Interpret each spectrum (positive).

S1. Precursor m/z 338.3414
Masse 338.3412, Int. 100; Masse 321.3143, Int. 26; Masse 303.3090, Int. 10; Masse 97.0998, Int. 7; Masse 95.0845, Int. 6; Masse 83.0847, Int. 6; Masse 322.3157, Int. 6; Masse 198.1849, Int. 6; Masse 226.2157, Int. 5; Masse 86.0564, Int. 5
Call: Probably FA 22:1 amide, C22H43NO, as [M+H]+. RT 473 s.
Peak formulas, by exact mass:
83.0847 C6H11+
95.0845 C7H11+
97.0998 C7H13+
198.1849 C12H24NO+
226.2157 C14H28NO+
321.3143 C22H41O+ (NH3 lost)
338.3412 C22H44NO+ precursor

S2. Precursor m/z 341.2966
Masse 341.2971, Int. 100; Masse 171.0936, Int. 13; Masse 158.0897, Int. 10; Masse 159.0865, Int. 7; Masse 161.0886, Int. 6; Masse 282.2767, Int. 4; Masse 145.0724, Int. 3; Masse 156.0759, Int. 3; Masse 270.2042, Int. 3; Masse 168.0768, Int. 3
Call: No confident match or formula. RT 483 s.

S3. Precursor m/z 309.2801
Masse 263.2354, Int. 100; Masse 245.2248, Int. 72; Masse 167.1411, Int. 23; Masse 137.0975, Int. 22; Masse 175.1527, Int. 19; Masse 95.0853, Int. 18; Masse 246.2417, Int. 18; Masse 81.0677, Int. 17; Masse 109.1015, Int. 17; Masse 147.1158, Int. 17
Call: A weak lead: FA 18:2 ethyl ester, C20H36O2, [M+H]+. This scan alone may not settle the call. RT 474 s.
Peak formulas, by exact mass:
95.0853 C7H11+
109.1015 C8H13+
147.1158 C11H15+
245.2248 C18H29+ (C2H8O2 lost)
263.2354 C18H31O+ (C2H6O lost)

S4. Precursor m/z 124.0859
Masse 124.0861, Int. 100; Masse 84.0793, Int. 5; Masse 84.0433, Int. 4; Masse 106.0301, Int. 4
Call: The ion is C6H10N3+. This scan alone may not settle the call. RT 490 s.

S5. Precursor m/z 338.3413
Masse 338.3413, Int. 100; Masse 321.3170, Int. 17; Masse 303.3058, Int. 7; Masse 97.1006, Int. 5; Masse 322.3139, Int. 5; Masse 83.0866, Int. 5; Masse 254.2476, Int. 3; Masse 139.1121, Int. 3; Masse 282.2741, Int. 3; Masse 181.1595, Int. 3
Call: The ion is C22H44NO+. This scan alone may not settle the call. RT 472 s.

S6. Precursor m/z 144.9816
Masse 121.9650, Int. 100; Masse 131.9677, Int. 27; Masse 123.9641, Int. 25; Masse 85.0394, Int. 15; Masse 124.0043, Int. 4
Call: Ion formula probably C2H7ClO3P+. This scan alone may not settle the call. Some main peaks are unassigned, so the spectrum may be mixed. RT 492 s.

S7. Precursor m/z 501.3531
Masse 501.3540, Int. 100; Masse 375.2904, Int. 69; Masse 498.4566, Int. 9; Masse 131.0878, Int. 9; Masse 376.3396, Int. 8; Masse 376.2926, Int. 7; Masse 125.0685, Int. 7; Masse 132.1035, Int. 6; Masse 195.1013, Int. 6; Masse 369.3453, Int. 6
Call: Ion formula probably C29H50NaO5+. This ion alone may not settle the call. RT 487 s.

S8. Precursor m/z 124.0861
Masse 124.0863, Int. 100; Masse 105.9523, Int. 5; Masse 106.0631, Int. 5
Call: The ion is C6H10N3+. This scan alone may not settle the call. RT 485 s.

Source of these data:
Species: Homo sapiens
MS platform: maXis
Method: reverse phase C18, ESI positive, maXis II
Clinical group: healthy
Material: feces
Extract: methanol-water (1:1)
Project: twin study
